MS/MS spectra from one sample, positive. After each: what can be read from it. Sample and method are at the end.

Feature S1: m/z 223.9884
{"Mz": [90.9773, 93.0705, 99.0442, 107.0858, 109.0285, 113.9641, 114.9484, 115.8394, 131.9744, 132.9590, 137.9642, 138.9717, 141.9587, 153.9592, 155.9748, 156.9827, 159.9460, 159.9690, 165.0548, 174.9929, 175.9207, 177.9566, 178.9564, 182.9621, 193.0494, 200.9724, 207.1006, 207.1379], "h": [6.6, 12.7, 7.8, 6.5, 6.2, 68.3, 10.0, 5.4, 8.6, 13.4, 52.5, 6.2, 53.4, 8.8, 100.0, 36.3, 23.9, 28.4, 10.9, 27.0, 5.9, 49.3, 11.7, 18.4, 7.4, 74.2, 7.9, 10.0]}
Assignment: Reads as inorganic or metal-containing ion. Elutes at 80 s.

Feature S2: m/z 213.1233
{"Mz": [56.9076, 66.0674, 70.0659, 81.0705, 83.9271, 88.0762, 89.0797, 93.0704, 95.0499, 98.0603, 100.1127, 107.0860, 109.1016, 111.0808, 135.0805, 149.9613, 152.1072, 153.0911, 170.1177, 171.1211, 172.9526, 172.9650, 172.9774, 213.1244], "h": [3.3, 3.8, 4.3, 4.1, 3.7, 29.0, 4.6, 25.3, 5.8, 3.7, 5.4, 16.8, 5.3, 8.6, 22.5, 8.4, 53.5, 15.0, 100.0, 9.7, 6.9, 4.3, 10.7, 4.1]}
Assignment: Ion C10H17N2O3+, likely [M+H]+ of C10H16N2O3; structure open. Elutes at 80 s.
Peaks: 70.0659 = C4H8N+; 81.0705 = C6H9+; 88.0762 = C4H10NO+; 93.0704 = C7H9+; 95.0499 = C6H7O+; 100.1127 = C6H14N+; 107.0860 = C8H11+; 109.1016 = C8H13+; 111.0808 = C7H11O+; 135.0805 = C9H11O+; 152.1072 = C9H14NO+; 153.0911 = C9H13O2+; 170.1177 = C9H16NO2+; 213.1244 = C10H17N2O3+ precursor

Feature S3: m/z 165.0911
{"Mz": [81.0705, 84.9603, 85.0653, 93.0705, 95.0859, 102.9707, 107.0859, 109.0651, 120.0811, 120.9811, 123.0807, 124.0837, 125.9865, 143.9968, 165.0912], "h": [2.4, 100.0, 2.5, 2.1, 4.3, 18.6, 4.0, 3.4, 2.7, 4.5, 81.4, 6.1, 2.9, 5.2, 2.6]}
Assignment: Ion formula C10H13O2+; adduct and structure open. Some main peaks are unassigned, so the spectrum may be mixed. Elutes at 82 s.

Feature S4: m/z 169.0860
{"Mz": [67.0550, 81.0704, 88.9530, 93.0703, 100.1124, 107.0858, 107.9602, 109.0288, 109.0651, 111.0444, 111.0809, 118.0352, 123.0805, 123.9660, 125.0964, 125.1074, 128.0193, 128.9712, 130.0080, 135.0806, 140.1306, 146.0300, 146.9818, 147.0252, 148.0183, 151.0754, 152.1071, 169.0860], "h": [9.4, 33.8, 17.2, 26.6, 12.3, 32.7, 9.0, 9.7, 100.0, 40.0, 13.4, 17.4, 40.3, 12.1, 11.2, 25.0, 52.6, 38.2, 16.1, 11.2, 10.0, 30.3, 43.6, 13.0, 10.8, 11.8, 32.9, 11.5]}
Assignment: Ion C9H13O3+, likely [M+H]+ of C9H12O3; structure open. Elutes at 83 s.

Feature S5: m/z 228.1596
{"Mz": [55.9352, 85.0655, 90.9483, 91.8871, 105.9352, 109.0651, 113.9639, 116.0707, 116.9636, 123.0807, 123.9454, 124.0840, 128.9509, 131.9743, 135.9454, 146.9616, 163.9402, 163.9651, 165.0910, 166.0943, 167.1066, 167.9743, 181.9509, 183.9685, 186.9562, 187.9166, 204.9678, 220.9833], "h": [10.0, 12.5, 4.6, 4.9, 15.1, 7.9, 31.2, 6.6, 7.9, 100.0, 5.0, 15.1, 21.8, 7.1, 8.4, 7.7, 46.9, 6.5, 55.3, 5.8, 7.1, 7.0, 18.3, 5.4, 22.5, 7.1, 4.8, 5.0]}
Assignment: Ion C12H22NO3+, likely [M+NH4]+ of C12H18O3; structure open. Elutes at 83 s.

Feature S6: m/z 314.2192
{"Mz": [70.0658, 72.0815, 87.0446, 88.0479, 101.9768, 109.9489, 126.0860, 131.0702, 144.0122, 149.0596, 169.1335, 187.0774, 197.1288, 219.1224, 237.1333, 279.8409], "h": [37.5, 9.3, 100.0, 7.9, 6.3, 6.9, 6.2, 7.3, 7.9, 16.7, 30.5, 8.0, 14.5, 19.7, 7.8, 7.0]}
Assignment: Best ion formula, uncertain: C14H28N5O3+. The call may need more than this one scan. Elutes at 83 s.
Peaks: 70.0658 = C4H8N+; 72.0815 = C4H10N+; 87.0446 = C4H7O2+; 131.0702 = C6H11O3+; 149.0596 = C9H9O2+; 169.1335 = C9H17N2O+; 197.1288 = C10H17N2O2+

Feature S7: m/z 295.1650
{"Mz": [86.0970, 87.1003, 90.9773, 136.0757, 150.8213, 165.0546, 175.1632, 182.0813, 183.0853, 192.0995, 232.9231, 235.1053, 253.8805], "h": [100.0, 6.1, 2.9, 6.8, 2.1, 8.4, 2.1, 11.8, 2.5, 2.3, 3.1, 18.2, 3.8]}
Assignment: Likely H-Tyr-Leu-OH, CC(C)CC(NC(=O)C(N)Cc1ccc(O)cc1)C(=O)O or a close isomer (C15H22N2O4, [M+H]+). Class: Carboxylic acids and derivatives. This scan alone may not settle the call. Elutes at 84 s.
Peaks: 86.0970 = C5H12N+; 136.0757 = C8H10NO+; 165.0546 = C9H9O3+; 182.0813 = C9H12NO3+
Structure candidates for C15H22N2O4 [M+H]+, most likely first: H-Tyr-Leu-OH, CC(C)CC(NC(=O)C(N)Cc1ccc(O)cc1)C(=O)O, p=0.33; H-Tyr-Ile-OH, CCC(C)C(NC(=O)C(N)Cc1ccc(O)cc1)C(=O)O, p=0.08; other, p=0.59

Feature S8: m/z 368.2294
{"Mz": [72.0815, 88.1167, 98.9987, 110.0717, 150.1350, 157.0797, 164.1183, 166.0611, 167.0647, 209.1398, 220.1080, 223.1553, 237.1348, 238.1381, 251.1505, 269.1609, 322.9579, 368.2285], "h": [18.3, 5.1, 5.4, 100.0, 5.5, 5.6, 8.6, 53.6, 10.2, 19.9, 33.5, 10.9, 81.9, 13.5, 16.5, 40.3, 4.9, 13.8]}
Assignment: [M+H]+ of C17H29N5O4; a weak lead is CC(C)CC(NC(=O)C(Cc1cnc[nH]1)NC(=O)C(N)C(C)C)C(=O)O or something close to it. Class: Polypeptides. Elutes at 84 s.
Peaks: 72.0815 = C4H10N+; 110.0717 = C5H8N3+; 164.1183 = C9H14N3+; 166.0611 = C7H8N3O2+; 209.1398 = C10H17N4O+; 220.1080 = C11H14N3O2+; 223.1553 = C11H19N4O+; 237.1348 = C11H17N4O2+; 251.1505 = C12H19N4O2+; 269.1609 = C12H21N4O3+; 368.2285 = C17H30N5O4+ precursor
Structure candidates for C17H29N5O4 [M+H]+, most likely first: CCC(C)C(NC(=O)C(Cc1cnc[nH]1)NC(=O)C(N)C(C)C)C(=O)O, p=0.12; CC(C)CC(NC(=O)C(Cc1cnc[nH]1)NC(=O)C(N)C(C)C)C(=O)O, p=0.12; other, p=0.76

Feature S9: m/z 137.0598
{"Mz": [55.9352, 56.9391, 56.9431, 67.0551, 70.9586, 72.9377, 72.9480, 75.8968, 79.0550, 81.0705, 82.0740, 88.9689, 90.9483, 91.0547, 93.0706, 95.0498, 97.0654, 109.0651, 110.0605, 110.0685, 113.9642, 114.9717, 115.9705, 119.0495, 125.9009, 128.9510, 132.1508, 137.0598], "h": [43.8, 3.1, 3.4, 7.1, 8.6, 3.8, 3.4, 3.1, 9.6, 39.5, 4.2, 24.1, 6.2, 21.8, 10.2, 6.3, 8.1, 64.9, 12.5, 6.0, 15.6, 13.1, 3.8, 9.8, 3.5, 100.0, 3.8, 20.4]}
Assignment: Ion formula C8H9O2+; adduct and structure open. Some main peaks are unassigned, so the spectrum may be mixed. Elutes at 85 s.

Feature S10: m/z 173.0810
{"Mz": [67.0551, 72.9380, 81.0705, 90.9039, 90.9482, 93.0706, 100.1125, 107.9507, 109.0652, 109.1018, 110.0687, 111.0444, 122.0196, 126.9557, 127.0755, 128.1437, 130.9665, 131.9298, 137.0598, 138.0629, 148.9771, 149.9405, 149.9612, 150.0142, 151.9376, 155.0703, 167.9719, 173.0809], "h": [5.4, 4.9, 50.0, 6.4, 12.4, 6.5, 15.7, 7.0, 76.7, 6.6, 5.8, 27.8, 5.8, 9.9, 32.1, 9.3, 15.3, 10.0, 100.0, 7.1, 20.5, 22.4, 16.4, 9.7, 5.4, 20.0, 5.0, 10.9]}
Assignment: Ion C8H13O4+, likely [M+H]+ of C8H12O4; structure open. Elutes at 86 s.
Peaks: 67.0551 = C5H7+; 81.0705 = C6H9+; 93.0706 = C7H9+; 109.0652 = C7H9O+; 111.0444 = C6H7O2+; 127.0755 = C7H11O2+; 137.0598 = C8H9O2+; 155.0703 = C8H11O3+; 173.0809 = C8H13O4+ precursor

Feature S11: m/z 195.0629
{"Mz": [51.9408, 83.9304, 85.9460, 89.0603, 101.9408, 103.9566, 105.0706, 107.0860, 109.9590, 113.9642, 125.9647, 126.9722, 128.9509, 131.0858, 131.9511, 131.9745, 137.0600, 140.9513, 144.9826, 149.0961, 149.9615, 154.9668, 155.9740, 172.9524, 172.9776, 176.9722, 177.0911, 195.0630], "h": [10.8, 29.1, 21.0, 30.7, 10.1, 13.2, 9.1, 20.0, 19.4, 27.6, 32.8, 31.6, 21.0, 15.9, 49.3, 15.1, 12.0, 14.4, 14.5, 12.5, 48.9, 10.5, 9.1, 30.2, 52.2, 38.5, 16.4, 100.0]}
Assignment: Ion formula C8H12NaO4+; adduct and structure open. Another ion of the same compound would help confirm this. Some main peaks are unassigned, so the spectrum may be mixed. Elutes at 86 s.

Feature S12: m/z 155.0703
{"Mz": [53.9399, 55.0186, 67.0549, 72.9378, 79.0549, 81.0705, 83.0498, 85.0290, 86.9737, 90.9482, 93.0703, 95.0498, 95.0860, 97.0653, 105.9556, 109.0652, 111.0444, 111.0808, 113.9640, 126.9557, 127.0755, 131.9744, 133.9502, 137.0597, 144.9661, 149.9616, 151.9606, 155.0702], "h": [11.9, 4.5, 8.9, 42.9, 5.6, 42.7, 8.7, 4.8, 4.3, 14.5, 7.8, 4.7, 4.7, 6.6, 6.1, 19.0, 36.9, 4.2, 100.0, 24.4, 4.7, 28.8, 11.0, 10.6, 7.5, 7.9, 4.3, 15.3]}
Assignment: Ion formula C8H11O3+; adduct and structure open. Some main peaks are unassigned, so the spectrum may be mixed. Elutes at 86 s.

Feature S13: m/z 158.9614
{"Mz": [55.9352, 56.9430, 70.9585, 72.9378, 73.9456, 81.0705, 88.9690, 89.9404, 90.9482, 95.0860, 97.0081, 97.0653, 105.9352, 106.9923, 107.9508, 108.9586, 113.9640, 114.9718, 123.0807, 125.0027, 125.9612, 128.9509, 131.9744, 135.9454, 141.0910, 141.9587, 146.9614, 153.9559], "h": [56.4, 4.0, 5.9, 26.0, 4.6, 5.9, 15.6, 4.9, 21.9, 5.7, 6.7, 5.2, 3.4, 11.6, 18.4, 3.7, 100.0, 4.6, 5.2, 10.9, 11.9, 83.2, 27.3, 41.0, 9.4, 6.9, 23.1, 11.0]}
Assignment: Reads as inorganic or metal-containing ion. Elutes at 87 s.

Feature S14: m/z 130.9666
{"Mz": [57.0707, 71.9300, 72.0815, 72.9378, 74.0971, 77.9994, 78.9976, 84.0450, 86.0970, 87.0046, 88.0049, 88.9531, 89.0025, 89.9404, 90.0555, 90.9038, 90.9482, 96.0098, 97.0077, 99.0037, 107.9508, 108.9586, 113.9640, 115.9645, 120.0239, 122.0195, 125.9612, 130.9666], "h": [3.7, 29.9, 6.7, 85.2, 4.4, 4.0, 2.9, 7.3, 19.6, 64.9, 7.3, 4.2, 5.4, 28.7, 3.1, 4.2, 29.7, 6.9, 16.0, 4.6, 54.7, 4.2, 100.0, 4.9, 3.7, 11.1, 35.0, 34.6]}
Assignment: Reads as iron adduct ion (FeC2H5NO2+). Elutes at 88 s.

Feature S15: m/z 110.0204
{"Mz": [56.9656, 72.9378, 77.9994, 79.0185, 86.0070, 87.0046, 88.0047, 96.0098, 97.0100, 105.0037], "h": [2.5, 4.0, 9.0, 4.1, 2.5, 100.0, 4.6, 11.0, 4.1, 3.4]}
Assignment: Reads as magnesium adduct ion (MgC2H4N3O+). This scan alone may not settle the call. Elutes at 88 s.

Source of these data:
Species: Homo sapiens
Instrument: Q Exactive
Study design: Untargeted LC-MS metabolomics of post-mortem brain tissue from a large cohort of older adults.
Material: brain tissue
Data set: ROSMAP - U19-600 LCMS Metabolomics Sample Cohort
Tags: brain
MassIVE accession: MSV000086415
